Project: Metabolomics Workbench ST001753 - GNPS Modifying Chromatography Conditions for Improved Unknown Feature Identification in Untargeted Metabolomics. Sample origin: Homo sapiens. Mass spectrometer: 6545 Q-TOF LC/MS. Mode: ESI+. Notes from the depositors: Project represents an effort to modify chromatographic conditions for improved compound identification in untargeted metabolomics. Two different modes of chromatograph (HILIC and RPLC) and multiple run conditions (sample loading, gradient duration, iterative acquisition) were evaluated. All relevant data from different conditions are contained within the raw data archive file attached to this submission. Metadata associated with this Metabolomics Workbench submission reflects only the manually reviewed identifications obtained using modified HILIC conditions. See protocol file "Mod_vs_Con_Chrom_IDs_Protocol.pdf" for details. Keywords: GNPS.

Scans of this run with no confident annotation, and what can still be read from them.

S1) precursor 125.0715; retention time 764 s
BIG PEAKS (20-100%): 41.0389 [C3H5+ loss of C3H4N2O] / 42.0339 [C2H4N+ loss of C4H5NO] / 69.0433 / 83.0599 [C4H7N2+ loss of C2H2O] / 84.0450 [C4H6NO+ loss of C2H3N]. MID-SIZE PEAKS (5-20%): 43.0175 [C2H3O+ loss of C4H6N2] / 81.9621 / 107.0680 / 108.0773. SMALL PEAKS (0-5%): 79.0550.
Assignment: Tentative composition C6H9N2O+. The call may need more than this one scan.

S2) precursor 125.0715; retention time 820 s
BIG PEAKS (20-100%): 43.0183 [C2H3O+ loss of C4H6N2] / 44.0132 [CH2NO+ loss of C5H7N] / 84.0445 [C4H6NO+ loss of C2H3N] / 125.0697 [precursor]. MID-SIZE PEAKS (5-20%): 42.0332 [C2H4N+ loss of C4H5NO] / 95.0605 [C5H7N2+ loss of CH2O] / 107.0626. SMALL PEAKS (0-5%): 43.0436.
Assignment: Tentative composition C6H9N2O+. A better scan would help confirm this.

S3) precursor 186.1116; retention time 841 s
BIG PEAKS (20-100%): 126.0914 [C7H12NO+ loss of C2H4O2] / 130.1592 / 168.1002 / 186.1118 [precursor]. MID-SIZE PEAKS (5-20%): 41.0388 [C3H5+] / 57.0700 [C4H9+] / 67.0539 [C5H7+] / 74.0594 [C3H8NO+] / 95.0493 [C6H7O+ loss of C3H9NO2] / 108.0800 [C7H10N+ loss of C2H6O3].
Assignment: Ion C9H16NO3+, likely [M+H]+ of C9H15NO3; structure open.

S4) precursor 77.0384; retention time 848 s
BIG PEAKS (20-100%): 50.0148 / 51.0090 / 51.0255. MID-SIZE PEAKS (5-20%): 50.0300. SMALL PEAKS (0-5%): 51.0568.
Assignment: Tentative composition C6H5+. The call may need more than this one scan.

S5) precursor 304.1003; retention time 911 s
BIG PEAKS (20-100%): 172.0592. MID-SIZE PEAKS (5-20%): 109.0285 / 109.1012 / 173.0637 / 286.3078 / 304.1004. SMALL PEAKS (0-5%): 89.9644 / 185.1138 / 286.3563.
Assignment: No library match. No confident formula. Precursor loses C5H8O4 to 172.0592. By mass alone: 109.1012 C8H13+, 109.0285 C6H5O2+.

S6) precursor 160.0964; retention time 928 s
BIG PEAKS (20-100%): 88.0757 [C4H10NO+ loss of C3H4O2] / 160.0959 [precursor]. MID-SIZE PEAKS (5-20%): 58.0652 [C3H8N+]. SMALL PEAKS (0-5%): 44.0500 / 56.0484 / 70.0644 [C4H8N+ loss of C3H6O3] / 71.0723 / 73.0266 / 82.0640 / 102.0530.
Assignment: [M+H]+ of C7H13NO3; a weak lead is Betonicine, C[N+]1(C)CC(O)CC1C(=O)[O-] or something close to it.
Structure candidates for C7H13NO3 [M+H]+, most likely first: Betonicine, C[N+]1(C)CC(O)CC1C(=O)[O-] 0.45; something else 0.55

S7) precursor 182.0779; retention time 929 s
BIG PEAKS (20-100%): 110.0580 [C4H9NNaO+ loss of C3H4O2] / 182.0792 [precursor]. MID-SIZE PEAKS (5-20%): 55.0181 [C3H3O+] / 95.0109 [C3H4NaO2+ loss of C4H9NO] / 123.0914 / 139.1116. SMALL PEAKS (0-5%): 100.0722.
Assignment: Ion C7H13NNaO3+, likely [M+Na]+ of C7H13NO3; structure open.

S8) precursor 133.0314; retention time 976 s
BIG PEAKS (20-100%): 44.9797 [CHS+ loss of C4H8O2] / 45.0341 [C2H5O+ loss of C3H4OS] / 46.9948 [CH3S+ loss of C4H6O2] / 58.9958 [C2H3S+ loss of C3H6O2] / 61.0112 [C2H5S+ loss of C3H4O2] / 87.0260 [C4H7S+ loss of CH2O2]. SMALL PEAKS (0-5%): 62.9282.
Assignment: Tentative composition C5H9O2S+.
Structure candidates for C5H8O2S [M+H]+, most likely first: 2,4-dimethyl-1,3-oxathiolan-5-one, CC1OC(=O)C(C)S1 0.13; THTC, O=C(O)C1CCCS1 0.04; something else 0.83

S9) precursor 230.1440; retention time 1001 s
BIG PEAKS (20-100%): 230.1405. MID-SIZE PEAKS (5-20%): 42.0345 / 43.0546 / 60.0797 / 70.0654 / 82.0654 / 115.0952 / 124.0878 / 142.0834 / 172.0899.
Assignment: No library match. No confident formula. By mass alone: 82.0654 C5H8N+, 70.0654 C4H8N+, 43.0546 C3H7+, 42.0345 C2H4N+. Commonly read as 70.0654 (proline immonium), though other structures fit.

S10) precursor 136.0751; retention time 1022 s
BIG PEAKS (20-100%): 91.0539 [C7H7+ loss of CH3NO] / 119.0492 [C8H7O+ loss of NH3]. MID-SIZE PEAKS (5-20%): 43.0421 / 78.0315 / 80.0477 / 81.0458 / 108.0517. SMALL PEAKS (0-5%): 86.0975 / 91.0889 / 108.0780.
Assignment: Tentative composition C8H10NO+. May be an in-source fragment.

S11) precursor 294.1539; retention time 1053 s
BIG PEAKS (20-100%): 86.0958 [C5H12N+] / 88.0394 [C3H6NO2+] / 132.1035 / 210.1113 [C11H16NO3+ loss of CH8O4] / 212.1268 [C11H18NO3+ loss of CH6O4] / 230.1366 / 258.1315 [C12H20NO5+ loss of 2 H2O] / 276.1446 [C12H22NO6+ loss of H2O]. MID-SIZE PEAKS (5-20%): 87.0315 / 249.1904.
Assignment: Composition C12H24NO7+; not identified further.

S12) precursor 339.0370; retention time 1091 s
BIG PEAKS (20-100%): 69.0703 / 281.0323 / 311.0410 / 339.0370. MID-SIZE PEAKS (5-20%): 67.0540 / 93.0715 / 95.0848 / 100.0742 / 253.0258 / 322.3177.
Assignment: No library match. No confident formula. Precursor loses CO to 311.0410. By mass alone: 95.0848 C7H11+, 69.0703 C5H9+, 67.0540 C5H7+.

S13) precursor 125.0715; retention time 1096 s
BIG PEAKS (20-100%): 42.0343 [C2H4N+ loss of C4H5NO] / 67.0375 / 83.0605 [C4H7N2+ loss of C2H2O] / 84.0445 [C4H6NO+ loss of C2H3N] / 93.0570 / 125.0700 [precursor]. MID-SIZE PEAKS (5-20%): 43.0186 [C2H3O+ loss of C4H6N2] / 43.0364 / 80.0481 / 108.0435 [C6H6NO+ loss of NH3].
Assignment: Tentative composition C6H9N2O+. A better scan would help confirm this.

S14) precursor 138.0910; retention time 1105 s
BIG PEAKS (20-100%): 121.0887 [C8H11N+•] / 138.0910 [precursor]. MID-SIZE PEAKS (5-20%): 67.0547 [C5H7+ loss of C3H5NO] / 79.0546 [C6H7+ loss of C2H5NO] / 83.0583 / 93.0686 / 94.0655 [C6H8N+ loss of C2H4O] / 95.0711 / 123.0657 / 136.0752.
Assignment: Composition C8H12NO+; not identified further. A better scan would help confirm this.
Structure candidates, most likely first: 2,4,6-Trimethylpyridine 1-oxide, Cc1cc(C)[n+]([O-])c(C)c1 as [M+H]+ 0.23; 1-hydroxy-2,4,5-trimethylpyridin-1-ium, Cc1cc(C)[n+](O)cc1C as [M]+ 0.12; 1-hydroxy-2,3,6-trimethylpyridin-1-ium, Cc1ccc(C)[n+](O)c1C as [M]+ 0.09; 1-hydroxy-2,3,4-trimethylpyridin-1-ium, Cc1cc[n+](O)c(C)c1C as [M]+ 0.06; 2,3,5-trimethyl-1-oxidopyridin-1-ium, Cc1cc(C)c(C)[n+]([O-])c1 as [M+H]+ 0.04; something else 0.46

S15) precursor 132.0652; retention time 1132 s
BIG PEAKS (20-100%): 44.0499 [C2H6N+ loss of C3H4O3] / 62.9294 / 86.0608 [C4H8NO+ loss of CH2O2]. MID-SIZE PEAKS (5-20%): 43.0289 / 58.0654 [C3H8N+ loss of C2H2O3] / 68.0507 / 90.0550 [C3H8NO2+ loss of C2H2O]. SMALL PEAKS (0-5%): 69.0444 / 72.0423 / 86.0939.
Assignment: [M+H]+ of C5H9NO3; best candidate, uncertain: N-acetylalanine, CC(=O)NC(C)C(=O)O. Likely class: Carboxylic acids and derivatives.
Structure candidates for C5H9NO3 [M+H]+, most likely first: N-acetylalanine, CC(=O)NC(C)C(=O)O 0.60; something else 0.40
